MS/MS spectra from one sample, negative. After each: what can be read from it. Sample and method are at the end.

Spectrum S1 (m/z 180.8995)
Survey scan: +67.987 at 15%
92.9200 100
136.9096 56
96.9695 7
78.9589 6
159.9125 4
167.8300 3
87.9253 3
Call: Likely inorganic or metal-containing ion. RT 445 s. Energy setting: 57.

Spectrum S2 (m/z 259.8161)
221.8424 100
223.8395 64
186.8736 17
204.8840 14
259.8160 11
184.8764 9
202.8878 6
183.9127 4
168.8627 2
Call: Likely inorganic or metal-containing ion. RT 444 s. Energy setting: 57.

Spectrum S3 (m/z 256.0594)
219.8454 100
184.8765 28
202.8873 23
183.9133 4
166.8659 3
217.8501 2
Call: Likely inorganic or metal-containing ion. The spectrum may be mixed. RT 443 s. Energy setting: 57.

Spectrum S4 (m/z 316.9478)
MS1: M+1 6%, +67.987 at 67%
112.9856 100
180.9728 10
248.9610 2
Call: Reads as salt cluster ion (C5HO6F6Na2-). RT 446 s. Energy setting: 57.

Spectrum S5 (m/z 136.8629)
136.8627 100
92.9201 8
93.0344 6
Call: Likely inorganic or metal-containing ion. A better scan would help confirm this. RT 444 s. Energy setting: 57.

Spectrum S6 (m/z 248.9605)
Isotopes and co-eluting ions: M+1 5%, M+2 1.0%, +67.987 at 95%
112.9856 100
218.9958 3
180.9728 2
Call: Likely inorganic or metal-containing ion. RT 446 s. Energy setting: 57.

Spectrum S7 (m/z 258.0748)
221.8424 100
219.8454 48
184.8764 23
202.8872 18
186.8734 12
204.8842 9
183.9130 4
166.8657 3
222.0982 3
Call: Likely inorganic or metal-containing ion. The spectrum may be mixed. RT 444 s. Energy setting: 57.

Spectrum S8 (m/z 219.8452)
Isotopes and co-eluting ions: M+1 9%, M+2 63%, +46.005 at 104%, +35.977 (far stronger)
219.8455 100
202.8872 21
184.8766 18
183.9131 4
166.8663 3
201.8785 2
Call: Likely inorganic or metal-containing ion. RT 445 s. Energy setting: 57.

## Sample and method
Organism: Homo sapiens
Mass spectrometer: Thermo Q Exactive HF hybrid Orbitrap
Preparation in this study: Cells washed in PBS, scraped, extracted in ice-cold methanol with internal lipid standards; HILIC metabolomics and lipidomics on Q Exactive HF, positive and negative mode separately, full MS-ddMS2.
Treatment: mock infection (DMEM only)
Material: A549 cells
Strain: A549
Time: 4 days
Sample: genotype: Human
Data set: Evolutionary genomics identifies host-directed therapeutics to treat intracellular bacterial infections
